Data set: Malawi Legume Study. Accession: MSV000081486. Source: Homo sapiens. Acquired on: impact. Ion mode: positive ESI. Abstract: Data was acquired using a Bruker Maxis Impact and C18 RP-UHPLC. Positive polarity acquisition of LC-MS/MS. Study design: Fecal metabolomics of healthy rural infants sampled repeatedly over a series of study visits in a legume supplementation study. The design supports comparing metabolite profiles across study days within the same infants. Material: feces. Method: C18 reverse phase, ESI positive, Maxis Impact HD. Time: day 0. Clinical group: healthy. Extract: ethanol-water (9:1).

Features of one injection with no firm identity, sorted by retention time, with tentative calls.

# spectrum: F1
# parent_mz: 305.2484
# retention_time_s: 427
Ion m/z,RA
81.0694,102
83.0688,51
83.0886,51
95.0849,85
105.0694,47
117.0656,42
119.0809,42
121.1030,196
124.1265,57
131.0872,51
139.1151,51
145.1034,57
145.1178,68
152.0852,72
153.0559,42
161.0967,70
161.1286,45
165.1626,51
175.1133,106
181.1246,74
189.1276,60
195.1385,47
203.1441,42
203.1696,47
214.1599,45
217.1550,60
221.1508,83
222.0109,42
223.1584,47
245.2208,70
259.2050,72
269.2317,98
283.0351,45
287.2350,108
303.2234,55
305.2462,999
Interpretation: Ion formula C20H33O2+; adduct and structure open.

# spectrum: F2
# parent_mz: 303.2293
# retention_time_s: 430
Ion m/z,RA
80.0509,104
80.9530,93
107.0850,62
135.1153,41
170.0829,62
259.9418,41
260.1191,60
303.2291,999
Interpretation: Best ion formula, uncertain: C18H32NaO2+. A better scan would help confirm this.

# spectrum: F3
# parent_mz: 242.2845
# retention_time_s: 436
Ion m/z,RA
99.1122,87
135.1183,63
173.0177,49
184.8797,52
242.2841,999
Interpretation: Ion formula C16H36N+; adduct and structure open.

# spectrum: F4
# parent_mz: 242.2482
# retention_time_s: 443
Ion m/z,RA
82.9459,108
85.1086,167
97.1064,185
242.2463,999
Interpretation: Best ion formula, uncertain: C15H32NO+. A better scan would help confirm this.

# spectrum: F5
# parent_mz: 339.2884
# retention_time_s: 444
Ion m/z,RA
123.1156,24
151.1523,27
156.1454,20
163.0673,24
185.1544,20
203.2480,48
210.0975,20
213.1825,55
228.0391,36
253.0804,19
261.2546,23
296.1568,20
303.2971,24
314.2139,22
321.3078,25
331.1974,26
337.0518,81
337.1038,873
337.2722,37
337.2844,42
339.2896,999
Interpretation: Best ion formula, uncertain: C21H39O3+. A better scan would help confirm this.

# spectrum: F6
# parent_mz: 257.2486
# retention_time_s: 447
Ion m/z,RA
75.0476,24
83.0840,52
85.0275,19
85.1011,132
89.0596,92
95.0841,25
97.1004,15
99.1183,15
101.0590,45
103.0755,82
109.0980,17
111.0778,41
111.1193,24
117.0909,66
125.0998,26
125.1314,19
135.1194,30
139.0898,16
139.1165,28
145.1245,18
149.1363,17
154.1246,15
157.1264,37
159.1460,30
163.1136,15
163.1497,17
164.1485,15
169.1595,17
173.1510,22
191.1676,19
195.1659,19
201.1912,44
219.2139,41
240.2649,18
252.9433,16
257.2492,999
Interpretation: Ion formula C16H33O2+; adduct and structure open.

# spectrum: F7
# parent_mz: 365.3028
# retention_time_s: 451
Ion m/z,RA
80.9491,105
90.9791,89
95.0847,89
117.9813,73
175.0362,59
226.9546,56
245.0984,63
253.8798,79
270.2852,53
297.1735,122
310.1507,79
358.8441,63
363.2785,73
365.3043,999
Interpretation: Best ion formula, uncertain: C23H41O3+. A better scan would help confirm this.

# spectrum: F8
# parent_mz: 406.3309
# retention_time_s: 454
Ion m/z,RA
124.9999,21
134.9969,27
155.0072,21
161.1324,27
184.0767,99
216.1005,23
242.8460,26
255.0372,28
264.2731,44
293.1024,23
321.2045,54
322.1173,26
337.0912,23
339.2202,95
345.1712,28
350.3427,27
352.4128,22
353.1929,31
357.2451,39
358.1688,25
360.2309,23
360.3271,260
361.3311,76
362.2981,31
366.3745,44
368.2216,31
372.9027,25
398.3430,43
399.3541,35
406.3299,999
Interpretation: Losses from the precursor: CH2O2 to 360.3271. Fragments with one fitting formula: 161.1324 C12H17+.

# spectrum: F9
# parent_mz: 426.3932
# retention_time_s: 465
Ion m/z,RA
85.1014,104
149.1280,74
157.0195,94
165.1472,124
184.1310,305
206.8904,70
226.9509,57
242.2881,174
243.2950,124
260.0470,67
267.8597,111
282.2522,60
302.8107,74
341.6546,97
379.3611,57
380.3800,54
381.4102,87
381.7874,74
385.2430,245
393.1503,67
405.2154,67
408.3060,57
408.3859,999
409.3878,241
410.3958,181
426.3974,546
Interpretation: Likely formula C26H51NO3 ([M+H]+, ion C26H52NO3+).

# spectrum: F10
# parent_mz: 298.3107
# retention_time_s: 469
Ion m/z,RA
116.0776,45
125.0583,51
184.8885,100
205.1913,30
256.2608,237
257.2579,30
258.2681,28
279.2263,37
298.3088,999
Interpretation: Best ion formula, uncertain: C19H40NO+.

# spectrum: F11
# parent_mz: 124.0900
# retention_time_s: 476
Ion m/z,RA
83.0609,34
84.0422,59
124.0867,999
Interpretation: Best ion formula, uncertain: C6H10N3+.

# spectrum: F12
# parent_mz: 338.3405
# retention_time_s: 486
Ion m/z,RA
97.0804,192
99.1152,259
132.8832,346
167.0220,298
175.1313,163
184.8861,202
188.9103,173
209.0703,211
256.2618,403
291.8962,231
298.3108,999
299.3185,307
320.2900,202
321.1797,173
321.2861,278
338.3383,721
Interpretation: Ion formula C22H44NO+; adduct and structure open. A better scan would help confirm this.

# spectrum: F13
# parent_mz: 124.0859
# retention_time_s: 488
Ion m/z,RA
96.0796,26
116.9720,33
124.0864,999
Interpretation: Best ion formula, uncertain: C6H10N3+. A better scan would help confirm this.

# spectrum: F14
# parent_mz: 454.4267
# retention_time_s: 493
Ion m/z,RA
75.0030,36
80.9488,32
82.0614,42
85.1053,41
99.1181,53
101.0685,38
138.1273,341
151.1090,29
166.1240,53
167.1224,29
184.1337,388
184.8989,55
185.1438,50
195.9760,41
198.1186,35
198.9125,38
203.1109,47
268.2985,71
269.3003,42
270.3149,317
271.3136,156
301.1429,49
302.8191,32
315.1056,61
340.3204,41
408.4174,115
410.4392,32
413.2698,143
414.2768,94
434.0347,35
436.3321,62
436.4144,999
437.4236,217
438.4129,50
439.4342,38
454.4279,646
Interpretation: [M+H]+ of C28H55NO3; a weak lead is 10-(octadecylamino)-10-oxodecanoic acid, CCCCCCCCCCCCCCCCCCNC(=O)CCCCCCCCC(=O)O or something close to it. Class: Fatty Acyls.
Peaks:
99.1181 C7H15+
138.1273 C9H16N+
166.1240 C10H16NO+
184.1337 C10H18NO2+
268.2985 C18H38N+ (loss of C10H18O3)
270.3149 C18H40N+ (loss of C10H16O3)
340.3204 C21H42NO2+ (loss of C7H14O)
408.4174 C27H54NO+ (loss of CH2O2)
436.4144 C28H54NO2+ (loss of H2O)
454.4279 C28H56NO3+ precursor
Candidates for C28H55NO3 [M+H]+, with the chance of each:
10-(octadecylamino)-10-oxodecanoic acid, CCCCCCCCCCCCCCCCCCNC(=O)CCCCCCCCC(=O)O, p=63%
other, p=37%

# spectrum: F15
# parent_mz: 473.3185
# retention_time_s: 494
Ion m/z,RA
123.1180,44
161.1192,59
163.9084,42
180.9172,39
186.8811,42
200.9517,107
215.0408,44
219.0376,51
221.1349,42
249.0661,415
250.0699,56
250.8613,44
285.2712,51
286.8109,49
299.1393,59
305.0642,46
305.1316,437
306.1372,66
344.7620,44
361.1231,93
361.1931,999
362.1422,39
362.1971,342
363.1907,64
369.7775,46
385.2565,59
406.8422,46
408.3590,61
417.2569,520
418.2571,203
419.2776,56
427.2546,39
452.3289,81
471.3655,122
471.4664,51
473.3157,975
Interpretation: Likely formula C29H45O3P ([M+H]+, ion C29H46O3P+). Class: Benzene and substituted derivatives.
Peaks:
123.1180 C9H15+
249.0661 C13H14O3P+
305.1316 C17H22O3P+ (loss of C12H24)
361.1931 C21H30O3P+ (loss of C8H16)
417.2569 C25H38O3P+ (loss of C4H8)
473.3157 C29H46O3P+ precursor
Candidates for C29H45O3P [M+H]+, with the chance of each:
CC(C)(C)c1ccc(OP(C)(=O)Oc2ccc(C(C)(C)C)cc2C(C)(C)C)c(C(C)(C)C)c1, p=25%
bis(2,4-ditert-butylphenyl) methyl phosphite, COP(Oc1ccc(C(C)(C)C)cc1C(C)(C)C)Oc1ccc(C(C)(C)C)cc1C(C)(C)C, p=14%
Cc1cc(C(C)(C)C)c(OP(O)Oc2ccc(C(C)(C)C)cc2C(C)(C)C)c(C(C)(C)C)c1, p=11%
other, p=50%
